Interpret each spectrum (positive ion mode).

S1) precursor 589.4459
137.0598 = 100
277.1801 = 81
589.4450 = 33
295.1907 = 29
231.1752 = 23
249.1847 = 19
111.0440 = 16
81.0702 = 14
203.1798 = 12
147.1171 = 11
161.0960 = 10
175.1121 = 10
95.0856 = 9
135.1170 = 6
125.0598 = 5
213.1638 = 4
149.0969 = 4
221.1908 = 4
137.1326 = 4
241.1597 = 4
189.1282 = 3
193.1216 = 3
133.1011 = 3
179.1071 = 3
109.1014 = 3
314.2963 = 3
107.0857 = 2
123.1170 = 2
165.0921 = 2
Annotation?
Small ions: 147.1171 C11H15+, 135.1170 C10H15+, 111.0440 C6H7O2+, 95.0856 C7H11+, 81.0702 C6H9+. Tentative formulas, best first: C36H61O6+, score 0.59. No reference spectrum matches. It comes off at 6.2 min.

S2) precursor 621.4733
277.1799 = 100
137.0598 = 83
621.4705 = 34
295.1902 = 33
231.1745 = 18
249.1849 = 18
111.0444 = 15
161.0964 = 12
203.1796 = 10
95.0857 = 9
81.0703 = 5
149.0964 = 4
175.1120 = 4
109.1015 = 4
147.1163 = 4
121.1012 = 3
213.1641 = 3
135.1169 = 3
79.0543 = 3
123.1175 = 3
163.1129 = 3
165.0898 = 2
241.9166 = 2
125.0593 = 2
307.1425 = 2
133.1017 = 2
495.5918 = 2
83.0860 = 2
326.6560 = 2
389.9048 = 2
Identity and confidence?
Tentative composition C37H65O7+. It comes off at 6.2 min.

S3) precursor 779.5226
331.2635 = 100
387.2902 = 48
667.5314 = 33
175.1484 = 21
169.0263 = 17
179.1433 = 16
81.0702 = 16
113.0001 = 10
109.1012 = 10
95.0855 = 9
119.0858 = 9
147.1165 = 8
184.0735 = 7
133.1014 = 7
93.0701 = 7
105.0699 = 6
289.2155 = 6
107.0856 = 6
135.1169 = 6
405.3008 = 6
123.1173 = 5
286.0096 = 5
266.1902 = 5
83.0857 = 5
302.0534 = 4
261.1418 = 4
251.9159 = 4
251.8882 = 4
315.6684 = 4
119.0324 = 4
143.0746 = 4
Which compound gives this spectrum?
Small ions: 147.1165 C11H15+, 133.1014 C10H13+, 119.0858 C9H11+, 109.1012 C8H13+, 105.0699 C8H9+, 95.0855 C7H11+, 93.0701 C7H9+, 81.0702 C6H9+. No confident formula. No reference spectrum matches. It comes off at 6.2 min.

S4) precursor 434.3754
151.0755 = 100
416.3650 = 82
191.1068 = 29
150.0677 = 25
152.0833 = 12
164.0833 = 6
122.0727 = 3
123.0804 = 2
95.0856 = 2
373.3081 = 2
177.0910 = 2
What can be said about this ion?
Neutral losses: H2O to 416.3650. Tentative formulas, best first: C26H48N3O2+, score 0.83. The first would be C26H47N3O2 as [M+H]+. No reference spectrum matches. It comes off at 6.3 min.

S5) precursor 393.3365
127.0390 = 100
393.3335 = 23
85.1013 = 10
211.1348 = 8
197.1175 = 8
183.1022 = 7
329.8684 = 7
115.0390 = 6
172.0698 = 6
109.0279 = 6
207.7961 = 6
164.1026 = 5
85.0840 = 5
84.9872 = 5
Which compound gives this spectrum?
Tentative composition C25H45O3+. It comes off at 6.2 min.
Candidates for C25H44O3 [M+H]+, with the chance of each: 3-(9-ethylheptadecan-9-yloxy)benzene-1,2-diol, CCCCCCCCC(CC)(CCCCCCCC)Oc1cccc(O)c1O: 0.08 | 3-(8-butylpentadecan-8-yloxy)benzene-1,2-diol, CCCCCCCC(CCCC)(CCCCCCC)Oc1cccc(O)c1O: 0.05 | 3-nonadecan-10-yloxybenzene-1,2-diol, CCCCCCCCCC(CCCCCCCCC)Oc1cccc(O)c1O: 0.05 | 3-(6-pentyltetradecan-6-yloxy)benzene-1,2-diol, CCCCCCCCC(CCCCC)(CCCCC)Oc1cccc(O)c1O: 0.05 | 3-(7-hexyltridecan-7-yloxy)benzene-1,2-diol, CCCCCCC(CCCCCC)(CCCCCC)Oc1cccc(O)c1O: 0.05 | something else: 0.72

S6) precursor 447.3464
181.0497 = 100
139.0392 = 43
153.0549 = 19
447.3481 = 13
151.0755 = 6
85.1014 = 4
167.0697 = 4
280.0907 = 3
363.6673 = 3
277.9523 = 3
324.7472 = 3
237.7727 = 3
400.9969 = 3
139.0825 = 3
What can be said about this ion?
Small ions: 153.0549 C8H9O3+, 139.0392 C7H7O3+. Tentative formulas, best first: C28H47O4+, score 0.33. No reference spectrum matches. It comes off at 6.2 min.

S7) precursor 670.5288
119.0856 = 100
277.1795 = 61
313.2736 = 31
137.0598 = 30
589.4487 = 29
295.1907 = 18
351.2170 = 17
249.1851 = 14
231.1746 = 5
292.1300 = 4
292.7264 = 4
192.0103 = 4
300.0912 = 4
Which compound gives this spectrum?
Small ions: 119.0856 C9H11+. Tentative formulas, best first: C37H73N3O5P+, score 0.09. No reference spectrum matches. It comes off at 6.2 min.

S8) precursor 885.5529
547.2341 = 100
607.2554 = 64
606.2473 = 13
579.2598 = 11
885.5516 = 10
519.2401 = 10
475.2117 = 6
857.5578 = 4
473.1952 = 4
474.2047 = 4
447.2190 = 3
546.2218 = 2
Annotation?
[M+H]+ of C55H72N4O6; a weak lead is Pheophytin-b, C=Cc1c(C)c2cc3nc(c4c5[nH]c(cc6nc(cc1[nH]2)C(C=O)=C6CC)c(C)c5C(=O)C4C(=O)OC)C(CCC(=O)OCC=C(C)CCCC(C)CCCC(C)CCCC(C)C)C3C or something close to it. It comes off at 6.2 min.
Candidates for C55H72N4O6 [M+H]+, with the chance of each: Pheophytin-b, C=Cc1c(C)c2cc3nc(c4c5[nH]c(cc6nc(cc1[nH]2)C(C=O)=C6CC)c(C)c5C(=O)C4C(=O)OC)C(CCC(=O)OCC=C(C)CCCC(C)CCCC(C)CCCC(C)C)C3C: 0.66 | something else: 0.34

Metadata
Organism: Cucumis melo (melon)
Acquired on: Q Exactive
Material: leaves
Treatment: Bacillus subtilis triple mutant alone
Time: 5 days
Title: bacterized leaves
Repository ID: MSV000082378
